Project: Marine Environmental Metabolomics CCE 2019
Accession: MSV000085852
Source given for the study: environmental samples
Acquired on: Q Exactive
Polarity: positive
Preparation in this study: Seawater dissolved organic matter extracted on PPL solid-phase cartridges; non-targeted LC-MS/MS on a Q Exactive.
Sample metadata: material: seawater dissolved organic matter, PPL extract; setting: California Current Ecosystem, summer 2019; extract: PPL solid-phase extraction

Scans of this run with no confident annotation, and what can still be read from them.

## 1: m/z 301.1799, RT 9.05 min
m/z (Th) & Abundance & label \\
301.1801 & 10000 & precursor \\
240.2323 & 7305 &  \\
283.1694 & 5669 & C19H23O2+ (loss of H2O) \\
255.1745 & 2032 & C18H23O+ (loss of CH2O2) \\
237.1639 & 1603 & C18H21+ (loss of CH2O2 + H2O) \\
121.1014 & 1545 & C9H13+ \\
123.1171 & 1519 & C9H15+ \\
185.0962 & 1477 & C13H13O+ \\
255.1382 & 1239 & C17H19O2+ (loss of C2H6O) \\
241.1226 & 1160 & C16H17O2+ (loss of C3H8O) \\
199.1122 & 1136 & C14H15O+ \\
283.1340 & 1057 &  \\
197.1331 & 1051 & C15H17+ \\
209.1328 & 1006 & C16H17+ (loss of C3H8O3) \\
119.0860 & 952 & C9H11+ \\
95.0859 & 909 & C7H11+ \\
171.1166 & 898 & C13H15+ \\
195.1172 & 875 & C15H15+ \\
145.1012 & 873 & C11H13+ \\
241.1590 & 808 & C17H21O+ (loss of C2H4O2) \\
157.1012 & 803 & C12H13+ \\
213.1276 & 771 & C15H17O+ (loss of C4H8O2) \\
159.1168 & 764 & C12H15+ \\
183.1167 & 764 & C14H15+ \\
265.1596 & 737 & C19H21O+ (loss of 2 H2O) \\
227.1073 & 710 & C15H15O2+ (loss of C4H10O) \\
131.0855 & 655 & C10H11+ \\
81.0705 & 645 & C6H9+ \\
173.0969 & 640 & C12H13O+ \\
109.1017 & 630 & C8H13+ \\
227.1439 & 616 & C16H19O+ (loss of C3H6O2) \\
135.0801 & 589 & C9H11O+ \\
169.1010 & 576 & C13H13+ \\
143.0858 & 564 & C11H11+ \\
237.1271 & 558 & C17H17O+ (loss of C2H8O2) \\
159.0805 & 550 & C11H11O+ \\
Result: The ion is C19H25O3+.

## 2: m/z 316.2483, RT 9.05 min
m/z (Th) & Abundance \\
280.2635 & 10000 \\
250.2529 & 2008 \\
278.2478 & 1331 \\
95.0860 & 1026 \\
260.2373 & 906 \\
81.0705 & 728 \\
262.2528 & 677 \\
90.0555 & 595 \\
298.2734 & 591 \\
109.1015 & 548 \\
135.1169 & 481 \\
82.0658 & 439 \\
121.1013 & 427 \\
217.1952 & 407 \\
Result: Ion formula probably C17H34NO4+. A better scan would help confirm this. Much of the strong signal is not assigned to this ion.

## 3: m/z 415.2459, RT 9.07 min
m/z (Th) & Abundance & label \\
243.0996 & 10000 & C8H20O6P+ \\
199.0735 & 7834 & C6H16O5P+ \\
98.9845 & 7009 & H4O4P+ \\
143.0108 & 6924 & C2H8O5P+ \\
297.1475 & 5915 & C12H26O6P+ \\
397.1977 & 5081 &  \\
145.1008 & 4635 & C11H13+ \\
105.0703 & 4614 & C8H9+ \\
119.0859 & 4190 & C9H11+ \\
83.0861 & 3969 & C6H11+ \\
161.0966 & 3434 & C11H13O+ \\
397.2386 & 3348 &  \\
131.0856 & 3204 & C10H11+ \\
299.1630 & 3190 & C12H28O6P+ \\
283.1325 & 3130 &  \\
95.0861 & 3062 & C7H11+ \\
173.0964 & 3028 & C12H13O+ \\
133.1013 & 3019 & C10H13+ \\
171.1169 & 2969 & C13H15+ \\
107.0860 & 2787 & C8H11+ \\
143.0860 & 2732 & C11H11+ \\
95.0495 & 2701 & C6H7O+ \\
217.1222 & 2697 & C14H17O2+ \\
159.1173 & 2581 & C12H15+ \\
237.1276 & 2562 &  \\
151.0757 & 2526 & C9H11O2+ \\
315.1604 & 2476 &  \\
121.1014 & 2469 & C9H13+ \\
157.1012 & 2411 & C12H13+ \\
147.1171 & 2398 & C11H15+ \\
125.0603 & 2391 & C7H9O2+ \\
125.0002 & 2353 & C2H6O4P+ \\
337.1812 & 2353 &  \\
209.1326 & 2293 & C16H17+ \\
163.1118 & 2269 & C11H15O+ \\
191.1074 & 2124 & C12H15O2+ \\
Result: Likely bis(2-butoxyethyl) 2-(3-hydroxybutoxy)ethyl phosphate, CCCCOCCOP(=O)(OCCOCCCC)OCCOCCC(C)O or a close isomer (C18H39O8P, [M+H]+).

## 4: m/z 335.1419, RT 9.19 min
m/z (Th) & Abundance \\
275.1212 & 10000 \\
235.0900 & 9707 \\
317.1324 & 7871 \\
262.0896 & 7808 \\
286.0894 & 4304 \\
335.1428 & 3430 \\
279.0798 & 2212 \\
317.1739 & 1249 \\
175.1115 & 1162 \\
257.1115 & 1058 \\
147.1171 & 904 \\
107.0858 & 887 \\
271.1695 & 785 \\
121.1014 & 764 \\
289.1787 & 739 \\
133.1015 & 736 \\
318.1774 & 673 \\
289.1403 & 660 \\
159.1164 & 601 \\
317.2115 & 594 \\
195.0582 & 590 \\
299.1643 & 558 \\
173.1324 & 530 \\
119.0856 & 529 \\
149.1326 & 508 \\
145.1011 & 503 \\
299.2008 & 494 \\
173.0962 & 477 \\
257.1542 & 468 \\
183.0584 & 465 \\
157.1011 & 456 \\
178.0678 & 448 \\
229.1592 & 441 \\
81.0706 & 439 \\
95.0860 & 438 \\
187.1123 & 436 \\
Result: Mass differences fit H2O to 317.1324, C4H8 to 279.0798, C2H4O2 to 275.1212. Tentative formulas, best first: C17H23N2O3S+, score 0.89. The first would be C17H22N2O3S as [M+H]+. Under C17H23N2O3S+: fragments: 317.1324 C17H21N2O2S+, 286.0894 C16H16NO2S+, 279.0798 C13H15N2O3S+, 275.1212 C15H19N2OS+, 262.0896 C14H16NO2S+, 257.1542 C17H21O2+, 257.1115 C15H17N2S+, 235.0900 C12H15N2OS+, 229.1592 C16H21O+, 195.0582 C9H11N2OS+, 187.1123 C13H15O+, 183.0584 C8H11N2OS+, 175.1115 C12H15O+, 173.1324 C13H17+, 173.0962 C12H13O+, 159.1164 C12H15+, 157.1011 C12H13+, 149.1326 C11H17+, 147.1171 C11H15+, 145.1011 C11H13+, 133.1015 C10H13+, 121.1014 C9H13+, 119.0856 C9H11+, 107.0858 C8H11+, 95.0860 C7H11+, 81.0706 C6H9+. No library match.

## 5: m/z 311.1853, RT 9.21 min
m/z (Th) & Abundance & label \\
209.1172 & 10000 & C12H17O3+ \\
237.1121 & 7480 & C13H17O4+ (loss of C4H10O) \\
255.1226 & 1309 & C13H19O5+ (loss of C4H8) \\
153.0546 & 895 & C8H9O3+ \\
293.1753 & 600 & C17H25O4+ (loss of H2O) \\
191.1066 & 497 & C12H15O2+ \\
111.0444 & 437 & C6H7O2+ \\
181.0495 & 428 & C9H9O4+ \\
Result: Ion C17H27O5+, likely [M+H]+ of C17H26O5; structure open.

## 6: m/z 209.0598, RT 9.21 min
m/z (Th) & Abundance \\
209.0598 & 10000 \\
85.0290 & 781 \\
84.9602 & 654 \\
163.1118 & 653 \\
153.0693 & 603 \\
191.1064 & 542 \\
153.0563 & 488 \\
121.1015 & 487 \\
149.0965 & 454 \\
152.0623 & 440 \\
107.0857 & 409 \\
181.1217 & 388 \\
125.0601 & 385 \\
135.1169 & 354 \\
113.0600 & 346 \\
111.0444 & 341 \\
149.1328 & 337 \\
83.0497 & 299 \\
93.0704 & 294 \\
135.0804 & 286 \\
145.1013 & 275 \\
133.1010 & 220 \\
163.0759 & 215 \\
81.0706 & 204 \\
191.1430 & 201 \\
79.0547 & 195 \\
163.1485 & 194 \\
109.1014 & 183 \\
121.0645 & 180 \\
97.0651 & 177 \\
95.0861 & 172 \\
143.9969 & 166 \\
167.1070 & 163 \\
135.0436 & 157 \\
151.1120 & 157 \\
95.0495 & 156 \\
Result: The ion is C14H9O2+. Possibly formed in the source.

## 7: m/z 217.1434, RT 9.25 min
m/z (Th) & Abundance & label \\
125.0963 & 10000 & C8H13O+ (loss of C3H8O3) \\
97.1017 & 8213 & C7H13+ \\
171.1166 & 4764 &  \\
107.0860 & 4518 & C8H11+ \\
203.1280 & 4317 & C10H19O4+ (loss of CH2) \\
83.0862 & 3271 & C6H11+ \\
135.0802 & 2555 & C9H11O+ (loss of C2H10O3) \\
199.1122 & 2550 &  \\
157.1013 & 2505 &  \\
175.1120 & 1831 &  \\
153.0910 & 1783 & C9H13O2+ (loss of C2H8O2) \\
143.0853 & 1717 &  \\
93.0704 & 1682 & C7H9+ \\
81.0704 & 1429 & C6H9+ \\
217.1410 & 1399 &  \\
143.0702 & 1381 & C7H11O3+ (loss of C4H10O) \\
131.0856 & 1280 & C10H11+ (loss of CH10O4) \\
189.1269 & 1273 &  \\
161.0965 & 1236 &  \\
149.1322 & 1212 &  \\
121.1014 & 1082 & C9H13+ (loss of C2H8O4) \\
156.0935 & 1047 &  \\
133.1013 & 1041 & C10H13+ (loss of CH8O4) \\
199.0753 & 1040 &  \\
175.0753 & 1031 &  \\
79.0546 & 924 & C6H7+ \\
157.1220 & 917 & C9H17O2+ (loss of C2H4O2) \\
173.1324 & 848 &  \\
147.1168 & 831 &  \\
145.1015 & 792 & C11H13+ (loss of H8O4) \\
97.0651 & 790 & C6H9O+ \\
117.0700 & 758 & C9H9+ \\
119.0858 & 754 & C9H11+ (loss of C2H10O4) \\
189.0900 & 750 &  \\
159.1166 & 739 &  \\
109.1015 & 685 & C8H13+ \\
Result: Tentatively 10-Methoxy-10-oxodecanoic acid, COC(=O)CCCCCCCCC(=O)O or a related isomer (C11H20O4, [M+H]+).
Possible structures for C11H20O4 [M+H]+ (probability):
- Dimethyl azelate, COC(=O)CCCCCCCC(=O)OC (0.16)
- azelaic acid monoethyl ester, CCOC(=O)CCCCCCCC(=O)O (0.07)
- 10-Methoxy-10-oxodecanoic acid, COC(=O)CCCCCCCCC(=O)O (0.06)
- none of these (0.71)

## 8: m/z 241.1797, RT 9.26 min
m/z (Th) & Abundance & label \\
204.0782 & 10000 &  \\
223.1693 & 7928 & C14H23O2+ (loss of H2O) \\
133.1013 & 7288 &  \\
187.1481 & 5679 & C14H19+ (loss of 3 H2O) \\
161.0597 & 3848 &  \\
121.1015 & 3001 & C9H13+ \\
205.1588 & 2593 & C14H21O+ (loss of 2 H2O) \\
203.0705 & 2518 &  \\
95.0861 & 2415 & C7H11+ \\
209.0598 & 1825 &  \\
107.0860 & 1754 & C8H11+ \\
81.0705 & 1735 & C6H9+ \\
139.1117 & 1609 & C9H15O+ \\
145.1011 & 1408 & C11H13+ (loss of C3H12O3) \\
159.1170 & 1397 & C12H15+ (loss of C2H10O3) \\
131.0857 & 1304 & C10H11+ \\
105.0704 & 1242 & C8H9+ \\
149.1325 & 1237 & C11H17+ (loss of C3H8O3) \\
91.0547 & 1213 & C7H7+ \\
177.1639 & 1154 & C13H21+ (loss of CH2O2 + H2O) \\
109.1015 & 1132 & C8H13+ \\
147.1169 & 1107 & C11H15+ (loss of C3H10O3) \\
93.0704 & 1044 & C7H9+ \\
119.0858 & 968 & C9H11+ \\
109.0654 & 937 & C7H9O+ \\
125.0962 & 905 & C8H13O+ \\
135.0810 & 869 &  \\
97.0650 & 854 & C6H9O+ \\
223.1143 & 788 &  \\
241.1800 & 785 & precursor \\
111.0805 & 743 & C7H11O+ \\
205.1220 & 703 &  \\
79.0548 & 615 & C6H7+ \\
85.0652 & 579 & C5H9O+ \\
135.1167 & 553 & C10H15+ \\
199.0332 & 553 &  \\
Result: The ion is C14H25O3+.

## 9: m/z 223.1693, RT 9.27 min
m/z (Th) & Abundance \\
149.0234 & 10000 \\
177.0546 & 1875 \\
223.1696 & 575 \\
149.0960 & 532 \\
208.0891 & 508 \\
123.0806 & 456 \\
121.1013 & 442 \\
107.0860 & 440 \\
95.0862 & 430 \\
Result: The ion is C14H23O2+. Much of the strong signal is not assigned to this ion.

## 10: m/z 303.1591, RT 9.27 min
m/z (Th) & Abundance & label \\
268.1989 & 10000 &  \\
303.1591 & 7578 & precursor \\
257.1541 & 5400 & C17H21O2+ (loss of CH2O2) \\
240.2038 & 4329 &  \\
149.0599 & 4016 & C9H9O2+ \\
285.1487 & 3401 & C18H21O3+ (loss of H2O) \\
285.1850 & 2766 &  \\
243.1383 & 1874 & C16H19O2+ (loss of C2H4O2) \\
171.1164 & 1597 & C13H15+ \\
197.1324 & 1575 & C15H17+ \\
95.0860 & 1504 & C7H11+ \\
107.0858 & 1301 & C8H11+ \\
157.1014 & 1279 & C12H13+ \\
175.1118 & 1273 & C12H15O+ \\
119.0859 & 1242 & C9H11+ \\
257.1895 & 1235 &  \\
239.1424 & 1158 &  \\
159.1168 & 1153 & C12H15+ \\
173.0964 & 1073 & C12H13O+ \\
211.1485 & 1070 & C16H19+ (loss of C2H4O4) \\
81.0704 & 1058 & C6H9+ \\
187.1122 & 1055 & C13H15O+ \\
109.1016 & 1016 & C8H13+ \\
201.1278 & 1012 & C14H17O+ \\
145.1011 & 1007 & C11H13+ \\
229.1230 & 1004 & C15H17O2+ (loss of C3H6O2) \\
133.1015 & 982 & C10H13+ \\
225.1278 & 977 & C16H17O+ (loss of C2H6O3) \\
183.1166 & 967 & C14H15+ \\
215.1068 & 944 & C14H15O2+ (loss of C4H8O2) \\
215.1424 & 943 &  \\
169.1008 & 930 & C13H13+ \\
203.1072 & 889 & C13H15O2+ \\
131.0858 & 880 & C10H11+ \\
185.1330 & 877 & C14H17+ \\
121.1014 & 875 & C9H13+ \\
Result: The ion is C18H23O4+.

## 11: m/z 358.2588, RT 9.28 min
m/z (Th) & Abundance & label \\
305.2106 & 10000 &  \\
277.2162 & 9102 & C18H29O2+ (loss of CH7NO3) \\
323.2217 & 5562 & C19H31O4+ (loss of H2O + NH3) \\
95.0859 & 3916 & C7H11+ \\
109.1015 & 3086 & C8H13+ \\
121.1014 & 3025 & C9H13+ \\
119.0859 & 2849 & C9H11+ \\
259.2056 & 2710 & C18H27O+ (loss of CH9NO4) \\
287.2009 & 2642 & C19H27O2+ (loss of H9NO3) \\
81.0705 & 2546 & C6H9+ \\
229.1436 & 2340 & C12H21O4+ \\
147.1166 & 2308 & C11H15+ \\
135.1170 & 2119 & C10H15+ \\
133.1010 & 2026 & C10H13+ \\
107.0861 & 1951 & C8H11+ \\
341.1747 & 1934 &  \\
295.1719 & 1860 &  \\
137.0962 & 1591 & C9H13O+ \\
90.0556 & 1448 &  \\
159.1174 & 1437 & C12H15+ \\
341.2338 & 1384 & C19H33O5+ (loss of NH3) \\
165.1277 & 1366 & C11H17O+ \\
145.1013 & 1364 & C11H13+ \\
123.1171 & 1326 & C9H15+ \\
123.0809 & 1316 & C8H11O+ \\
93.0705 & 1305 & C7H9+ \\
157.1016 & 1304 & C12H13+ \\
341.1420 & 1149 &  \\
287.1651 & 1136 &  \\
177.1274 & 1127 & C12H17O+ \\
241.1959 & 1087 & C18H25+ \\
149.1330 & 1065 & C11H17+ \\
97.0653 & 1029 & C6H9O+ \\
105.0703 & 1014 & C8H9+ \\
259.1697 & 1000 & C17H23O2+ (loss of C2H13NO3) \\
183.1174 & 984 & C14H15+ \\
Result: Ion C19H36NO5+, likely [M+NH4]+ of C19H32O5; structure open.

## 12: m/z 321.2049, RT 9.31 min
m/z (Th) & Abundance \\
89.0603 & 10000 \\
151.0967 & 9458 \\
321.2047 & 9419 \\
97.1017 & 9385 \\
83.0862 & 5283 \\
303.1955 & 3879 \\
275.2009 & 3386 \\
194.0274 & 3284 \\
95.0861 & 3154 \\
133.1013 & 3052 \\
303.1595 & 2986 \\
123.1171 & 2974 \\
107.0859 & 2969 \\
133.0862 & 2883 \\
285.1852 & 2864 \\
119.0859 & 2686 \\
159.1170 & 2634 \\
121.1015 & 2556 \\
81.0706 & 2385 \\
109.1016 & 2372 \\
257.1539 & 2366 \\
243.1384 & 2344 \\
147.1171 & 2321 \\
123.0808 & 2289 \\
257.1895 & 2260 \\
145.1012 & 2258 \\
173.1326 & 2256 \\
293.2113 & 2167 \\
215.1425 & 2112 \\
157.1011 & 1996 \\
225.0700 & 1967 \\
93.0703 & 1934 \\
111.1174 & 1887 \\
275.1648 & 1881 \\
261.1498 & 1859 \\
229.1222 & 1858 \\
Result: Mass differences fit H2O to 303.1955, 2 H2O to 285.1852, CH2O2 to 275.2009, CH2O2 + H2O to 257.1895. Tentative formulas, best first: C19H29O4+, score 0.86. The first would be C19H28O4 as [M+H]+. Under C19H29O4+: main product ions: 303.1955 C19H27O3+, 293.2113 C18H29O3+, 285.1852 C19H25O2+, 275.2009 C18H27O2+, 275.1648 C17H23O3+, 261.1498 C16H21O3+, 257.1539 C17H21O2+, 243.1384 C16H19O2+, 173.1326 C13H17+, 159.1170 C12H15+, 157.1011 C12H13+, 151.0967 C6H15O4+, 147.1171 C11H15+, 145.1012 C11H13+, 133.1013 C10H13+, 123.1171 C9H15+, 123.0808 C8H11O+, 121.1015 C9H13+, 119.0859 C9H11+, 111.1174 C8H15+, 109.1016 C8H13+, 107.0859 C8H11+, 97.1017 C7H13+, 95.0861 C7H11+, 93.0703 C7H9+, 83.0862 C6H11+, 81.0706 C6H9+. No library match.

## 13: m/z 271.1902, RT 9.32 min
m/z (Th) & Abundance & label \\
271.1905 & 10000 & precursor \\
189.1638 & 6216 & C14H21+ (loss of CH6O4) \\
235.1692 & 5566 & C15H23O2+ (loss of 2 H2O) \\
133.1012 & 4875 & C10H13+ \\
207.1743 & 3130 & C14H23O+ (loss of CH2O2 + H2O) \\
93.0704 & 2935 & C7H9+ \\
121.1014 & 2615 & C9H13+ \\
119.0858 & 2522 & C9H11+ \\
95.0860 & 2520 & C7H11+ \\
107.0859 & 2058 & C8H11+ \\
81.0705 & 1948 & C6H9+ \\
109.1015 & 1862 & C8H13+ \\
253.1798 & 1785 & C15H25O3+ (loss of H2O) \\
199.1481 & 1741 & C15H19+ (loss of H8O4) \\
217.1586 & 1655 & C15H21O+ (loss of 3 H2O) \\
97.1016 & 1564 & C7H13+ \\
137.0961 & 1554 & C9H13O+ \\
91.0547 & 1504 & C7H7+ \\
151.1118 & 1489 & C10H15O+ \\
83.0861 & 1440 & C6H11+ \\
147.1168 & 1320 & C11H15+ \\
123.1170 & 1199 & C9H15+ \\
123.0807 & 1131 & C8H11O+ \\
79.0548 & 1027 & C6H7+ \\
105.0703 & 905 & C8H9+ \\
135.1169 & 884 & C10H15+ \\
97.0653 & 875 & C6H9O+ \\
165.1638 & 849 & C12H21+ \\
135.0805 & 729 & C9H11O+ \\
131.0856 & 657 & C10H11+ \\
111.0808 & 596 & C7H11O+ \\
161.1326 & 577 & C12H17+ \\
125.0962 & 561 & C8H13O+ \\
111.1172 & 519 & C8H15+ \\
149.1325 & 487 & C11H17+ \\
175.1481 & 437 & C13H19+ (loss of C2H8O4) \\
Result: Ion C15H27O4+, likely [M+H]+ of C15H26O4; structure open. Class: Fatty Acyls.

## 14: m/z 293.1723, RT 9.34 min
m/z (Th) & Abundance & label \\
293.1737 & 10000 & precursor \\
275.1650 & 1686 &  \\
247.1693 & 1493 &  \\
107.0858 & 1143 & C8H11+ \\
257.1552 & 1071 &  \\
173.1323 & 1058 & C13H17+ \\
133.1012 & 1055 & C10H13+ \\
159.1167 & 1044 & C12H15+ \\
145.1013 & 961 & C11H13+ \\
257.1159 & 955 &  \\
95.0859 & 929 & C7H11+ \\
233.1537 & 929 & C15H21O2+ (loss of H5NaO2) \\
275.2006 & 908 &  \\
187.1485 & 826 & C14H19+ \\
187.1115 & 823 & C13H15O+ \\
119.0856 & 800 & C9H11+ \\
147.1168 & 783 & C11H15+ \\
219.1367 & 782 & C12H20NaO2+ (loss of C3H6O2) \\
81.0705 & 771 & C6H9+ \\
173.0969 & 756 & C12H13O+ \\
215.1436 & 682 & C15H19O+ (loss of H7NaO3) \\
109.1016 & 662 & C8H13+ \\
121.1016 & 662 & C9H13+ \\
175.1118 & 660 & C12H15O+ \\
159.0810 & 657 & C11H11O+ \\
229.1230 & 657 &  \\
131.0859 & 656 & C10H11+ \\
229.1592 & 629 &  \\
161.0966 & 606 & C11H13O+ \\
105.0704 & 598 & C8H9+ \\
121.0651 & 580 & C8H9O+ \\
215.1075 & 579 &  \\
161.1330 & 578 & C12H17+ \\
93.0705 & 574 & C7H9+ \\
109.0652 & 565 & C7H9O+ \\
201.1279 & 533 & C14H17O+ (loss of CH9NaO3) \\
Result: Ion C15H26NaO4+, likely [M+Na]+ of C15H26O4; structure open. This ion alone may not settle the call.

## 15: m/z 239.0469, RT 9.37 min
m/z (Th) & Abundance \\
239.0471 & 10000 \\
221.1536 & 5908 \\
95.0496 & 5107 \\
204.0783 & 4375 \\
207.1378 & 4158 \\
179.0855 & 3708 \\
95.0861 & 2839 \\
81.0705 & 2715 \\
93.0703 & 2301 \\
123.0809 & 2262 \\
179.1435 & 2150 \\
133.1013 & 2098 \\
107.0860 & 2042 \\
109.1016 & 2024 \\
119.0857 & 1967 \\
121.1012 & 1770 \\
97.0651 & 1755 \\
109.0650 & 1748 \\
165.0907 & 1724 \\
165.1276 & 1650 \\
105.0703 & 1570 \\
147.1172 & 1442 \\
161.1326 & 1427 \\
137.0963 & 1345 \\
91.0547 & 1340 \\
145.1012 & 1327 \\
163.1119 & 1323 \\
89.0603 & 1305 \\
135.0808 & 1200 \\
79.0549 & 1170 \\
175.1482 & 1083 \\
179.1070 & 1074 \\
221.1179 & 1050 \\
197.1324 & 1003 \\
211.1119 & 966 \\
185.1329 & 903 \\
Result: Ion formula probably C12H12ClO3+.

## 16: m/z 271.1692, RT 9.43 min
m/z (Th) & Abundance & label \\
271.1696 & 10000 & precursor \\
239.1642 & 6343 &  \\
221.1536 & 5029 & C14H21O2+ (loss of C4H2) \\
109.0651 & 2712 & C7H9O+ \\
229.1587 & 2512 & C16H21O+ (loss of C2H2O) \\
183.1166 & 2168 & C14H15+ (loss of C4H8O2) \\
211.1482 & 2041 & C16H19+ (loss of C2H4O2) \\
119.0858 & 1953 & C9H11+ \\
230.2472 & 1743 &  \\
81.0705 & 1586 & C6H9+ \\
187.1121 & 1583 & C13H15O+ (loss of C5H8O) \\
211.1129 & 1554 & C15H15O+ (loss of C3H8O) \\
225.1636 & 1552 & C17H21+ (loss of CH2O2) \\
171.1165 & 1414 & C13H15+ \\
185.1324 & 1367 & C14H17+ (loss of C4H6O2) \\
253.1233 & 1324 &  \\
253.1575 & 1317 &  \\
95.0859 & 1309 & C7H11+ \\
169.1011 & 1301 & C13H13+ \\
229.1230 & 1283 & C15H17O2+ (loss of C3H6) \\
225.1276 & 1176 & C16H17O+ (loss of C2H6O) \\
107.0859 & 1176 & C8H11+ \\
145.1010 & 1143 & C11H13+ \\
133.1010 & 1133 & C10H13+ \\
215.1073 & 1108 & C14H15O2+ (loss of C4H8) \\
105.0702 & 1102 & C8H9+ \\
159.1166 & 1100 & C12H15+ \\
197.1325 & 1068 & C15H17+ (loss of C3H6O2) \\
95.0494 & 1066 & C6H7O+ \\
197.0968 & 1036 & C14H13O+ (loss of C4H10O) \\
157.1014 & 951 & C12H13+ \\
243.1381 & 935 & C16H19O2+ (loss of C2H4) \\
175.1483 & 929 & C13H19+ (loss of C5H4O2) \\
161.0960 & 871 & C11H13O+ \\
147.1171 & 863 & C11H15+ \\
113.0600 & 856 & C6H9O2+ \\
Result: The ion is C18H23O2+.
